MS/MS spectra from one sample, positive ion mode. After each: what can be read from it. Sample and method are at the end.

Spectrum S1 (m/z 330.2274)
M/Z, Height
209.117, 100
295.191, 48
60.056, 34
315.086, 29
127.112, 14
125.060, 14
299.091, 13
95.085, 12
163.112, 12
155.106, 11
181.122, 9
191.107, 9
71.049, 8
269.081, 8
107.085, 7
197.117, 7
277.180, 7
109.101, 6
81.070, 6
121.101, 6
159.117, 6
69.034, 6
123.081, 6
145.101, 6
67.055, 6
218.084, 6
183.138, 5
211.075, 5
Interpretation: Ion C17H32NO5+, likely [M+NH4]+ of C17H28O5; structure open. tR 4.0 min.
Peaks:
67.055 C5H7+
69.034 C4H5O+
71.049 C4H7O+
81.070 C6H9+
95.085 C7H11+
107.085 C8H11+
109.101 C8H13+
121.101 C9H13+
123.081 C8H11O+
125.060 C7H9O2+
127.112 C8H15O+
145.101 C11H13+
155.106 C9H15O2+
159.117 C12H15+
163.112 C11H15O+
181.122 C11H17O2+
183.138 C11H19O2+
197.117 C11H17O3+
277.180 C17H25O3+ (loss of 2 H2O + NH3)
295.191 C17H27O4+ (loss of H2O + NH3)

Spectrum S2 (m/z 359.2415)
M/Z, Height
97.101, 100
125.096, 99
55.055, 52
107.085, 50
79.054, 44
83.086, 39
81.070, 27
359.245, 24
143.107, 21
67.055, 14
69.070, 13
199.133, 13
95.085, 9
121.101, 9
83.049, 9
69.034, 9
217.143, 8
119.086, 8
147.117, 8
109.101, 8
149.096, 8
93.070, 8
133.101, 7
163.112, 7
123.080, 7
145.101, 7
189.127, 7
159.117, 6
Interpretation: Tentative composition C19H35O6+. Another ion of the same compound would help confirm this. tR 4.3 min.
Peaks:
55.055 C4H7+
67.055 C5H7+
69.034 C4H5O+
69.070 C5H9+
79.054 C6H7+
81.070 C6H9+
83.049 C5H7O+
83.086 C6H11+
93.070 C7H9+
95.085 C7H11+
97.101 C7H13+
107.085 C8H11+
109.101 C8H13+
119.086 C9H11+
121.101 C9H13+
123.080 C8H11O+
125.096 C8H13O+
133.101 C10H13+
143.107 C8H15O2+
145.101 C11H13+
147.117 C11H15+
149.096 C10H13O+
159.117 C12H15+
163.112 C11H15O+
189.127 C13H17O+
199.133 C11H19O3+
217.143 C11H21O4+
359.245 C19H35O6+ precursor

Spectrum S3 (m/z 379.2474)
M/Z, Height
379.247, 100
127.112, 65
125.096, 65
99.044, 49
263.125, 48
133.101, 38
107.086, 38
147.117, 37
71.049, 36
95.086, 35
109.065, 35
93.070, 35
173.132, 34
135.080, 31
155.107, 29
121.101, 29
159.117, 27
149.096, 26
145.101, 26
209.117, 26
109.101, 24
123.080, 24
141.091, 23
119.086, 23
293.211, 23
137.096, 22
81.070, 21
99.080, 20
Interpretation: Ion C22H35O5+, likely [M+H]+ of C22H34O5; structure open. tR 4.1 min.
Peaks:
71.049 C4H7O+
81.070 C6H9+
93.070 C7H9+
95.086 C7H11+
99.044 C5H7O2+
99.080 C6H11O+
107.086 C8H11+
109.065 C7H9O+
109.101 C8H13+
119.086 C9H11+
121.101 C9H13+
123.080 C8H11O+
125.096 C8H13O+
127.112 C8H15O+
133.101 C10H13+
135.080 C9H11O+
137.096 C9H13O+
141.091 C8H13O2+
145.101 C11H13+
147.117 C11H15+
149.096 C10H13O+
155.107 C9H15O2+
159.117 C12H15+
173.132 C13H17+
209.117 C12H17O3+
293.211 C18H29O3+ (loss of C4H6O2)
379.247 C22H35O5+ precursor

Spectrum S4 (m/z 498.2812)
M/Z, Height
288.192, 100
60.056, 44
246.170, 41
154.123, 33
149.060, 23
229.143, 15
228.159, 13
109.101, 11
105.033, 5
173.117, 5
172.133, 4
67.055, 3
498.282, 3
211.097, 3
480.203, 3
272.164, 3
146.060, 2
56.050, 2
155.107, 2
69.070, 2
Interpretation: Tentative composition C24H40N3O8+. tR 4.0 min.
Peaks:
105.033 C7H5O+
109.101 C8H13+
149.060 C9H9O2+
154.123 C9H16NO+
172.133 C9H18NO2+
173.117 C9H17O3+
228.159 C12H22NO3+
229.143 C12H21O4+
246.170 C12H24NO4+
288.192 C13H26N3O4+
498.282 C24H40N3O8+ precursor

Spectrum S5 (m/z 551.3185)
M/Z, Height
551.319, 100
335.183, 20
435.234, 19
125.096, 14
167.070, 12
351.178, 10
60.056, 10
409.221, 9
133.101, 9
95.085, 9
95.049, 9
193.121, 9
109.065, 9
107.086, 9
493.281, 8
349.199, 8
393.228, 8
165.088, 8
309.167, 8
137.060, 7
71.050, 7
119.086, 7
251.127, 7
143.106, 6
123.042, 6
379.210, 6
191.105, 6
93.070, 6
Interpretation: Tentative composition C28H48NaO9+. This scan alone may not settle the call. tR 4.3 min.
Peaks:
71.050 C4H7O+
93.070 C7H9+
95.049 C6H7O+
95.085 C7H11+
107.086 C8H11+
109.065 C7H9O+
119.086 C9H11+
123.042 C5H8NaO2+
125.096 C8H13O+
133.101 C10H13+
137.060 C8H9O2+
143.106 C8H15O2+
165.088 C8H14NaO2+
167.070 C9H11O3+
191.105 C10H16NaO2+
193.121 C10H18NaO2+
251.127 C14H19O4+
309.167 C15H26NaO5+
335.183 C17H28NaO5+
349.199 C18H30NaO5+
351.178 C17H28NaO6+
379.210 C21H31O6+
393.228 C22H33O6+
409.221 C22H33O7+
435.234 C22H36NaO7+
551.319 C28H48NaO9+ precursor

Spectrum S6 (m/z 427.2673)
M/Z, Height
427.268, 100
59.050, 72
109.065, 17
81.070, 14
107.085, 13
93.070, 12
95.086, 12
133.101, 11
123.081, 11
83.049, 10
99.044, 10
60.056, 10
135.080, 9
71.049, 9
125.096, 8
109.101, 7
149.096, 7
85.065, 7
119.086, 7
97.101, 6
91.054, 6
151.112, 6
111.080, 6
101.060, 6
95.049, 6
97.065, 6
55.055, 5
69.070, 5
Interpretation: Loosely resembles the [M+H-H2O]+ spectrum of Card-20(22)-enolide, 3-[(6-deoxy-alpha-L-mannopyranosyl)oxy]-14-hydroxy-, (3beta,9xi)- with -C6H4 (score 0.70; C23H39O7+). Small ions: 151.112 C10H15O+, 149.096 C10H13O+, 135.080 C9H11O+, 133.101 C10H13+, 125.096 C8H13O+, 123.081 C8H11O+, 119.086 C9H11+, 111.080 C7H11O+, 109.101 C8H13+, 109.065 C7H9O+, 107.085 C8H11+, 101.060 C5H9O2+, 99.044 C5H7O2+, 97.101 C7H13+, 97.065 C6H9O+, 95.086 C7H11+, 95.049 C6H7O+, 93.070 C7H9+, 91.054 C7H7+, 85.065 C5H9O+, 83.049 C5H7O+, 81.070 C6H9+, 71.049 C4H7O+, 69.070 C5H9+, 59.050 C3H7O+. tR 4.2 min.

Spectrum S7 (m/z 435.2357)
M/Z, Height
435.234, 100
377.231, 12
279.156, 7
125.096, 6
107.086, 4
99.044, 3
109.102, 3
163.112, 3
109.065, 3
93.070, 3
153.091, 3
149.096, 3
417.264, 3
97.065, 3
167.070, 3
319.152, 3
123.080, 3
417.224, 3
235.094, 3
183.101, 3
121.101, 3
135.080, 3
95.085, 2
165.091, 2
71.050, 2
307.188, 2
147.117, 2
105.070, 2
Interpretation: Tentative composition C22H36NaO7+. This scan alone may not settle the call. tR 4.1 min.
Peaks:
71.050 C4H7O+
93.070 C7H9+
95.085 C7H11+
97.065 C6H9O+
99.044 C5H7O2+
105.070 C8H9+
107.086 C8H11+
109.065 C7H9O+
109.102 C8H13+
121.101 C9H13+
123.080 C8H11O+
125.096 C8H13O+
135.080 C9H11O+
147.117 C11H15+
149.096 C10H13O+
153.091 C9H13O2+
163.112 C11H15O+
165.091 C10H13O2+
167.070 C9H11O3+
183.101 C10H15O3+
235.094 C11H16NaO4+
279.156 C14H24NaO4+
307.188 C16H28NaO4+
319.152 C16H24NaO5+
377.231 C22H33O5+ (loss of H3NaO2)
417.224 C22H34NaO6+ (loss of H2O)
435.234 C22H36NaO7+ precursor

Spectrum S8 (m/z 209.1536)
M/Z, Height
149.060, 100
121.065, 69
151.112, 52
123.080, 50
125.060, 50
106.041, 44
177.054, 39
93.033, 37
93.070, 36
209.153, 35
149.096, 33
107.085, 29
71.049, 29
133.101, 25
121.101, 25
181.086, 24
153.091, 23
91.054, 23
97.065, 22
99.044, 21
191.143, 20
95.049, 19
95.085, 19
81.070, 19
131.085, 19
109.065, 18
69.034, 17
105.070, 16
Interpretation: Composition C13H21O2+; not identified further. tR 4.3 min.
Peaks:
69.034 C4H5O+
71.049 C4H7O+
81.070 C6H9+
91.054 C7H7+
93.033 C6H5O+
93.070 C7H9+
95.049 C6H7O+
95.085 C7H11+
97.065 C6H9O+
99.044 C5H7O2+
105.070 C8H9+
106.041 C7H6O+•
107.085 C8H11+
109.065 C7H9O+
121.065 C8H9O+ (loss of C5H12O)
121.101 C9H13+ (loss of C4H8O2)
123.080 C8H11O+ (loss of C5H10O)
125.060 C7H9O2+ (loss of C6H12)
131.085 C10H11+ (loss of C3H10O2)
133.101 C10H13+ (loss of C3H8O2)
149.096 C10H13O+ (loss of C3H8O)
151.112 C10H15O+ (loss of C3H6O)
153.091 C9H13O2+ (loss of C4H8)
191.143 C13H19O+ (loss of H2O)
209.153 C13H21O2+ precursor

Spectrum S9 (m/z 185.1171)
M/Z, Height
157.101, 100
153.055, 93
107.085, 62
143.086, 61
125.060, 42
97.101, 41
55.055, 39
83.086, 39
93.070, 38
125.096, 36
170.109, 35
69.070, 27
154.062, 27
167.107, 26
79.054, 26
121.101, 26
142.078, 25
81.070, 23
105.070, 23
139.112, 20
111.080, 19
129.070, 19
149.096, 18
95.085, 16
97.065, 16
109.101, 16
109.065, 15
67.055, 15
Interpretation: Ion C10H17O3+, likely [M+H]+ of C10H16O3; structure open. tR 4.1 min.
Peaks:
55.055 C4H7+
67.055 C5H7+
69.070 C5H9+
79.054 C6H7+
81.070 C6H9+
83.086 C6H11+
93.070 C7H9+ (loss of C3H8O3)
95.085 C7H11+ (loss of C3H6O3)
97.065 C6H9O+ (loss of C4H8O2)
97.101 C7H13+ (loss of C3H4O3)
105.070 C8H9+ (loss of C2H8O3)
107.085 C8H11+ (loss of C2H6O3)
109.065 C7H9O+ (loss of C3H8O2)
109.101 C8H13+ (loss of C2H4O3)
111.080 C7H11O+ (loss of C3H6O2)
121.101 C9H13+ (loss of CH2O2 + H2O)
125.060 C7H9O2+ (loss of C3H8O)
125.096 C8H13O+ (loss of C2H4O2)
139.112 C9H15O+ (loss of CH2O2)
149.096 C10H13O+ (loss of 2 H2O)
167.107 C10H15O2+ (loss of H2O)

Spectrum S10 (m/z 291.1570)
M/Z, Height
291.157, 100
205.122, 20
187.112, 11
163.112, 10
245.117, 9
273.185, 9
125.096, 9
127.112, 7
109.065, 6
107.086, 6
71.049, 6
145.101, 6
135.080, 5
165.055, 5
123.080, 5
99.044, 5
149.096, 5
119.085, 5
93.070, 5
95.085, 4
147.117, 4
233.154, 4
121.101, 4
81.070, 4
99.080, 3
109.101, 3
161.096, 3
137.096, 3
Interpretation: Tentative composition C15H24NaO4+. tR 3.9 min.
Peaks:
71.049 C4H7O+
81.070 C6H9+
93.070 C7H9+
95.085 C7H11+
99.044 C5H7O2+
99.080 C6H11O+
107.086 C8H11+
109.065 C7H9O+
109.101 C8H13+
119.085 C9H11+
121.101 C9H13+
123.080 C8H11O+
125.096 C8H13O+
127.112 C8H15O+
135.080 C9H11O+
137.096 C9H13O+
145.101 C11H13+
147.117 C11H15+
149.096 C10H13O+
161.096 C11H13O+
163.112 C11H15O+
165.055 C9H9O3+
187.112 C13H15O+
205.122 C13H17O2+ (loss of C2H7NaO2)
233.154 C15H21O2+ (loss of H3NaO2)
291.157 C15H24NaO4+ precursor

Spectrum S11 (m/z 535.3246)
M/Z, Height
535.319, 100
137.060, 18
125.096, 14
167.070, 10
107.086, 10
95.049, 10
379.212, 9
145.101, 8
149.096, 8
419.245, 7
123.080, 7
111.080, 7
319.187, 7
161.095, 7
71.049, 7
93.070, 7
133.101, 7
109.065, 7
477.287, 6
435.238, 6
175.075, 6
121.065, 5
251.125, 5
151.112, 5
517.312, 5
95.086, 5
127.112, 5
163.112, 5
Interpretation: Small ions: 163.112 C11H15O+, 151.112 C10H15O+, 149.096 C10H13O+, 145.101 C11H13+, 137.060 C8H9O2+, 133.101 C10H13+, 125.096 C8H13O+, 123.080 C8H11O+, 121.065 C8H9O+, 111.080 C7H11O+, 109.065 C7H9O+, 107.086 C8H11+, 95.086 C7H11+, 95.049 C6H7O+, 93.070 C7H9+, 71.049 C4H7O+. tR 4.2 min.

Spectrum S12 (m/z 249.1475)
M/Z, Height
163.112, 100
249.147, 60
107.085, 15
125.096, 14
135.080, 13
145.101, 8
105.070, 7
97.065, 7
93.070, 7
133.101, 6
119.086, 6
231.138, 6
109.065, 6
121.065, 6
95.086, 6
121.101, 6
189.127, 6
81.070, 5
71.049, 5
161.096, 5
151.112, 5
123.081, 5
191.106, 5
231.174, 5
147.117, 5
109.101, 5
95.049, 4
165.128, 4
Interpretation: Small ions: 163.112 C11H15O+, 145.101 C11H13+, 135.080 C9H11O+, 133.101 C10H13+, 125.096 C8H13O+, 121.101 C9H13+, 121.065 C8H9O+, 119.086 C9H11+, 109.065 C7H9O+, 107.085 C8H11+, 105.070 C8H9+, 97.065 C6H9O+, 95.086 C7H11+, 93.070 C7H9+, 81.070 C6H9+. tR 4.1 min.

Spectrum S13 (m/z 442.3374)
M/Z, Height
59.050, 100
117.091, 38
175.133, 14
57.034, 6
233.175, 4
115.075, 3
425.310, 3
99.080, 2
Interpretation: Likely PPG (7), CC(O)COC(C)COC(C)COC(C)COC(C)COC(C)COC(C)CO (C21H44O8, [M+NH4]+). Likely class: Organooxygen compounds. tR 4.2 min.
Chance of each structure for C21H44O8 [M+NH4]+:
PPG (7), CC(O)COC(C)COC(C)COC(C)COC(C)COC(C)COC(C)CO, p=0.86
CC(O)COCC(C)OCC(C)OCC(C)OCC(C)OCC(C)OCC(C)O, p=0.03
other, p=0.11
Peaks:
57.034 C3H5O+
59.050 C3H7O+
117.091 C6H13O2+
175.133 C9H19O3+

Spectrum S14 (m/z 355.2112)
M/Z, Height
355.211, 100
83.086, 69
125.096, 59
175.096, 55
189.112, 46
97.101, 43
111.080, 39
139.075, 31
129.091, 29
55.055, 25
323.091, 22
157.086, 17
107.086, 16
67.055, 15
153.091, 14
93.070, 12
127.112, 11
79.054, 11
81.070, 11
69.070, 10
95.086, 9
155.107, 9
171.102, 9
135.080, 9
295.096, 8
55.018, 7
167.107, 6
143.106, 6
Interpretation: Tentative composition C19H31O6+. tR 4.2 min.
Peaks:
55.018 C3H3O+
55.055 C4H7+
67.055 C5H7+
69.070 C5H9+
79.054 C6H7+
81.070 C6H9+
83.086 C6H11+
93.070 C7H9+
95.086 C7H11+
97.101 C7H13+
107.086 C8H11+
111.080 C7H11O+
125.096 C8H13O+
127.112 C8H15O+
129.091 C7H13O2+
135.080 C9H11O+
139.075 C8H11O2+
143.106 C8H15O2+
153.091 C9H13O2+
155.107 C9H15O2+
157.086 C8H13O3+
167.107 C10H15O2+
171.102 C9H15O3+
175.096 C8H15O4+
189.112 C9H17O4+
355.211 C19H31O6+ precursor

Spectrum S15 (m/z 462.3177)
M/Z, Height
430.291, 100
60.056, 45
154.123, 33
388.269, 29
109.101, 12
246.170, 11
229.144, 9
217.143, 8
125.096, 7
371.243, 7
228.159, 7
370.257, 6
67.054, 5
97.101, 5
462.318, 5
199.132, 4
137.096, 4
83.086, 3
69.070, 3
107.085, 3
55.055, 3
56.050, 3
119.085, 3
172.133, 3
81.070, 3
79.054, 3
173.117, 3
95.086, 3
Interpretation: Tentative formulas, best first: C22H44N3O7+ 0.38. Losses from the precursor: CH4O to 430.291. Small ions: 154.123 C9H16NO+, 125.096 C8H13O+, 109.101 C8H13+, 97.101 C7H13+, 67.054 C5H7+. tR 3.9 min.

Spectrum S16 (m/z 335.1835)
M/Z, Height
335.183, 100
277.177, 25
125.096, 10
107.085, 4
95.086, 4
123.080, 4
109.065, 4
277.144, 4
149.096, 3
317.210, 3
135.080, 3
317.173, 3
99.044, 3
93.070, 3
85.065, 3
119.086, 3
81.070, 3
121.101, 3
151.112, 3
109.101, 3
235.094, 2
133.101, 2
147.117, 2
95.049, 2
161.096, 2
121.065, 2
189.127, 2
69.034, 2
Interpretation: Tentative composition C17H28NaO5+. Another ion of the same compound would help confirm this. tR 4.1 min.
Peaks:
69.034 C4H5O+
81.070 C6H9+
85.065 C5H9O+
93.070 C7H9+
95.049 C6H7O+
95.086 C7H11+
99.044 C5H7O2+
107.085 C8H11+
109.065 C7H9O+
109.101 C8H13+
119.086 C9H11+
121.065 C8H9O+
121.101 C9H13+
123.080 C8H11O+
125.096 C8H13O+
133.101 C10H13+
135.080 C9H11O+
147.117 C11H15+
149.096 C10H13O+
151.112 C10H15O+
161.096 C11H13O+
189.127 C13H17O+
235.094 C11H16NaO4+
277.177 C15H26NaO3+ (loss of C2H2O2)
335.183 C17H28NaO5+ precursor

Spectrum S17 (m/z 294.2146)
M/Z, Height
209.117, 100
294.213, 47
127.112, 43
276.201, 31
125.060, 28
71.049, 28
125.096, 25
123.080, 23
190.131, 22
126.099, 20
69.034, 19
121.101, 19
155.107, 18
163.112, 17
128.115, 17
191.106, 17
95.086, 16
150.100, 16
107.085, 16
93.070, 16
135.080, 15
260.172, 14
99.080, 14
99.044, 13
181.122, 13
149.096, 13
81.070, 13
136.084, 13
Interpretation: Tentative composition C18H29O3+. What was isolated is the M+1 isotope of that ion. tR 4.0 min.

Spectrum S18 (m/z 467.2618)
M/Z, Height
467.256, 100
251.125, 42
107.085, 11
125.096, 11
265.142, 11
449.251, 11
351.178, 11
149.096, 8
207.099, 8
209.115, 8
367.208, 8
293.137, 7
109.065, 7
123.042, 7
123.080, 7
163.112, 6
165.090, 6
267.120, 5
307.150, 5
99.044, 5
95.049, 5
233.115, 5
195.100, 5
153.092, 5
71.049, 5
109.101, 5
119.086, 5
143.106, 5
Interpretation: Losses from the precursor: H2O to 449.251. Small ions: 163.112 C11H15O+, 149.096 C10H13O+, 143.106 C8H15O2+, 125.096 C8H13O+, 123.080 C8H11O+, 119.086 C9H11+, 109.101 C8H13+, 109.065 C7H9O+, 107.085 C8H11+, 99.044 C5H7O2+, 95.049 C6H7O+, 71.049 C4H7O+. tR 4.1 min.

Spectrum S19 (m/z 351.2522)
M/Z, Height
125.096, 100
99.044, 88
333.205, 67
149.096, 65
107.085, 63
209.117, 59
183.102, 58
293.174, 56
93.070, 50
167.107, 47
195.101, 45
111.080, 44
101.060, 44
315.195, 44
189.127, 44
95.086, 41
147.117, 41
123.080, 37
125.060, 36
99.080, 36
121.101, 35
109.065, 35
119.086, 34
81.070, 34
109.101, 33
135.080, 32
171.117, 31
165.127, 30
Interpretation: Tentative composition C21H35O4+. tR 4.2 min.
Peaks:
81.070 C6H9+
93.070 C7H9+
95.086 C7H11+
99.044 C5H7O2+
99.080 C6H11O+
101.060 C5H9O2+
107.085 C8H11+
109.065 C7H9O+
109.101 C8H13+
111.080 C7H11O+
119.086 C9H11+
121.101 C9H13+
123.080 C8H11O+
125.060 C7H9O2+
125.096 C8H13O+
135.080 C9H11O+
147.117 C11H15+
149.096 C10H13O+
165.127 C11H17O+
167.107 C10H15O2+
171.117 C13H15+
183.102 C10H15O3+
189.127 C13H17O+
195.101 C11H15O3+
209.117 C12H17O3+
293.174 C17H25O4+ (loss of C4H10)

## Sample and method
Source given for the study: environmental samples
Acquired on: Q Exactive
Study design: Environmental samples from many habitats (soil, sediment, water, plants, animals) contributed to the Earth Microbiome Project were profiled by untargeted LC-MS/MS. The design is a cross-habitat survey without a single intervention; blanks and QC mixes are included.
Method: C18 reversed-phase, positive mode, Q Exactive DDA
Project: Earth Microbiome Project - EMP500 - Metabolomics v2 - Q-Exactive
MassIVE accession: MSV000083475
